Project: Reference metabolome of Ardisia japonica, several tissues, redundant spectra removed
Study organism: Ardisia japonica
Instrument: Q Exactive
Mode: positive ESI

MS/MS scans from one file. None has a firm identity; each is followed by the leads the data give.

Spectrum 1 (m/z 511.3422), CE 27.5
strong (>30%): 167.0704 [C9H11O3+] 151.0754 [C9H11O2+] 139.0754 [C8H11O2+]
medium (5-30%): 191.1067 [C12H15O2+] 177.0911 [C11H13O2+] 165.0911 [C10H13O2+] 511.3408 [C32H47O5+ (precursor)] 207.1015 [C12H15O3+] 91.0548 [C7H7+] 137.0599 [C8H9O2+]
Interpretation: C32H47O5+; most likely C32H46O5 as [M+H]+. No structure assigned.
Candidates for C32H46O5 [M+H]+, with the chance of each: 29% CC(C)=CCCC(C)=CCCC(C)=CCCC1(C)CCc2c(cc(C)c(OC(=O)CCC(=O)O)c2C)O1; 6% CC(C)=CCCC(C)=CCCC(C)=CCCC1(C)CCc2c(C)c(OC(=O)CCC(=O)O)cc(C)c2O1; 5% CC(C)=CCCC(C)=CCCC(C)=CCCC1(C)CCc2cc(OC(=O)CCC(=O)O)c(C)c(C)c2O1; 60% other

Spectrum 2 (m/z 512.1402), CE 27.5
strong (>30%): 167.0338 [C8H7O4+]
medium (5-30%): 135.0804 [C9H11O+] 209.0445 [C10H9O5+] 85.0290 [C4H5O2+] 181.0495 [C9H9O4+] 275.0548 [C14H11O6+] 157.0494 [C7H9O4+] 293.0654 [C14H13O7+] 136.0838 152.0104
Interpretation: Tentatively COc1c(O)cc(C(=O)OCC2OC3c4c(cc(O)c(OC)c4O)C(=O)OC3C(O)C2O)cc1O or a related isomer (C22H22O13, [M+NH4]+).
Candidates for C22H22O13 [M+NH4]+, with the chance of each: 19% COc1c(O)cc(C(=O)OCC2OC3c4c(cc(O)c(OC)c4O)C(=O)OC3C(O)C2O)cc1O; 5% COc1cc(C(=O)OCC2OC3c4c(cc(O)c(OC)c4O)C(=O)OC3C(O)C2O)cc(O)c1O; 76% other

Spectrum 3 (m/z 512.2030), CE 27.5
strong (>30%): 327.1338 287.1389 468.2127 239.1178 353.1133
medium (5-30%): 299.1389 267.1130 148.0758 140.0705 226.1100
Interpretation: Mass differences fit CO2 to 468.2127. Ranked ion formulas (unconfirmed): C26H30N3O8+ (score 0.70, explains 100%). The first would be C26H29N3O8 as [M+H]+. Assuming C26H30N3O8+: fragment formulas: 468.2127 C25H30N3O6+, 353.1133 C19H17N2O5+, 327.1338 C18H19N2O4+, 299.1389 C17H19N2O3+, 287.1389 C16H19N2O3+, 267.1130 C16H15N2O2+, 239.1178 C15H15N2O+, 148.0758 C9H10NO+, 140.0705 C7H10NO2+. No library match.

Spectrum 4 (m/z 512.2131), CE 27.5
strong (>30%): 209.0445 [C10H9O5+] 121.1014 [C9H13+] 93.0704 [C7H9+]
medium (5-30%): 149.0961 [C10H13O+] 79.0549 [C6H7+] 194.0211 [C9H6O5+•] 177.0183 [C9H5O4+] 91.0548 [C7H7+] 251.0550 [C12H11O6+] 105.0704 [C8H9+]
Interpretation: Tentative composition C24H34NO11+.

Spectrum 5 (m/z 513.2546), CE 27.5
strong (>30%): 139.0390 [C7H7O3+]
medium (5-30%): 153.1274 [C10H17O+] 333.0967 151.0390 [C8H7O3+] 85.0291 [C4H5O2+] 181.0495 [C9H9O4+] 205.0497 [C11H9O4+] 283.0813 351.1071 123.0443 [C7H7O2+]
Interpretation: Tentative composition C22H41O13+.

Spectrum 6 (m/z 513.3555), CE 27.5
strong (>30%): 513.3552 [C30H50NaO5+ (precursor)] 395.2922 [C25H40NaO2+]
medium (5-30%): 411.2867 [C25H40NaO3+] 425.3021 [C26H42NaO3+ (C4H8O2 lost)] 495.3432 [C30H48NaO4+ (H2O lost)] 283.2632 [C18H35O2+] 368.3056 [C24H41NaO+•] 426.3108 [C26H43NaO3+•] 89.0603
weak (<5%): 256.2638
Interpretation: [M+Na]+ of C30H50O5; best candidate, uncertain: Cycloastragenol, CC(C)(O)C1CCC(C)(C2C(O)CC3(C)C4CC(O)C5C(C)(C)C(O)CCC56CC46CCC23C)O1.
Candidates for C30H50O5 [M+Na]+, with the chance of each: 57% Cycloastragenol, CC(C)(O)C1CCC(C)(C2C(O)CC3(C)C4CC(O)C5C(C)(C)C(O)CCC56CC46CCC23C)O1; 43% other

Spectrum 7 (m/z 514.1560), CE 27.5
strong (>30%): 181.0495 [C9H9O4+]
medium (5-30%): 199.0601 [C9H11O5+] 343.1021 [C15H19O9+] 325.0915 [C15H17O8+] 81.0341 [C5H5O+] 140.0468
weak (<5%): 171.0653 [C8H11O4+]
Interpretation: Tentatively COc1cc(C(=O)OCC2OC(Oc3cc(C(=O)O)ccc3O)C(O)C(O)C2O)cc(OC)c1O or a related isomer (C22H24O13, [M+NH4]+). Class: Tannins.
Candidates for C22H24O13 [M+NH4]+, with the chance of each: 30% COc1cc(C(=O)OCC2OC(Oc3ccc(O)c(C(=O)O)c3)C(O)C(O)C2O)cc(OC)c1O; 3% COc1cc(C(=O)OCC2OC(Oc3cc(C(=O)O)ccc3O)C(O)C(O)C2O)cc(OC)c1O; 67% other

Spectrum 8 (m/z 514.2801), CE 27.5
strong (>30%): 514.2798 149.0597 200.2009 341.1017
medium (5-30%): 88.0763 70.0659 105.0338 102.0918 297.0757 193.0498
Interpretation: Ranked ion formulas (unconfirmed): C29H40NO7+ (score 0.81, explains 76%). Assuming C29H40NO7+: fragment formulas: 341.1017 C19H17O6+, 297.0757 C17H13O5+, 200.2009 C12H26NO+, 193.0498 C10H9O4+, 149.0597 C9H9O2+, 105.0338 C7H5O+. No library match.

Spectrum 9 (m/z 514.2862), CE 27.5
strong (>30%): 285.1695 81.0342 [C5H5O+] 193.1224 [C12H17O2+] 267.1591 [C15H23O4+]
medium (5-30%): 95.0497 [C6H7O+] 83.0862 [C6H11+] 175.1118 [C12H15O+] 91.0548 [C7H7+] 309.1687 157.1014 [C12H13+]
Interpretation: C22H44NO12+; most likely C22H40O12 as [M+NH4]+. No structure assigned.

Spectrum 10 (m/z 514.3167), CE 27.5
strong (>30%): 479.2794 [C30H39O5+ (H2O + NH3 lost)] 203.1067 [C13H15O2+] 153.0548 [C8H9O3+] 215.1069 [C14H15O2+] 175.0758 [C11H11O2+] 137.0598 [C8H9O2+] 125.0600 [C7H9O2+] 217.1220 [C14H17O2+]
medium (5-30%): 229.1223 [C15H17O2+] 187.0747 [C12H11O2+]
Interpretation: Tentative composition C30H44NO6+.

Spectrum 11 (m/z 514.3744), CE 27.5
strong (>30%): 87.0447 [C4H7O2+] 131.0704 [C6H11O3+] 57.0708 [C4H9+]
medium (5-30%): 175.0969 [C8H15O4+] 299.1854 [C16H27O5+] 89.0603 121.0650 [C8H9O+] 259.2056 [C18H27O+] 149.0963 [C10H13O+] 219.1227 [C10H19O5+]
Interpretation: Tentative composition C28H52NO7+.

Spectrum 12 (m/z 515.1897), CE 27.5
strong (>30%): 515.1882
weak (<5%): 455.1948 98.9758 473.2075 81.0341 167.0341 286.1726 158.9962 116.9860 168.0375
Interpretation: Fragments with one fitting formula: 81.0341 C5H5O+. Formula: undetermined. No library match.

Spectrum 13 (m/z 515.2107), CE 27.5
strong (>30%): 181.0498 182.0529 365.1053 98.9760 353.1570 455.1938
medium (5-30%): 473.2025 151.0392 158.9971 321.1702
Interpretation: Mass differences fit C6H10O5 to 353.1570. Formula: undetermined. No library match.

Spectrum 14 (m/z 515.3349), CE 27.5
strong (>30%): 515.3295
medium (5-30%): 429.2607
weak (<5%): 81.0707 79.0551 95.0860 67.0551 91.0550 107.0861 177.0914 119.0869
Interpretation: Fragments with one fitting formula: 107.0861 C8H11+, 95.0860 C7H11+. Formula: undetermined. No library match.

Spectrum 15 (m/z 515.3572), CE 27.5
strong (>30%): 89.0602 57.0707 [C4H9+ (*C(C)(C)C)] 133.0859 121.0650 [C8H9O+] 277.2160 [C18H29O2+ (*CCOCCOc1ccc(C(C)(C)CC(C)(C)C)cc1)]
medium (5-30%): 165.0910 [C10H13O2+] 233.1898 [C16H25O+ (*CCOc1ccc(C(C)(C)CC(C)(C)C)cc1)] 177.1122 147.0804 [C10H11O+] 209.1171 [C12H17O3+]
Interpretation: Likely CC(C)(C)CC(C)(C)c1ccc(OCCOCCOCCOCCOCCOCCOCCO)cc1 (C28H50O8, [M+H]+). Class: Benzene and substituted derivatives.
Candidates for C28H50O8 [M+H]+, with the chance of each: 72% CC(C)(C)CC(C)(C)c1ccc(OCCOCCOCCOCCOCCOCCOCCO)cc1; 28% other
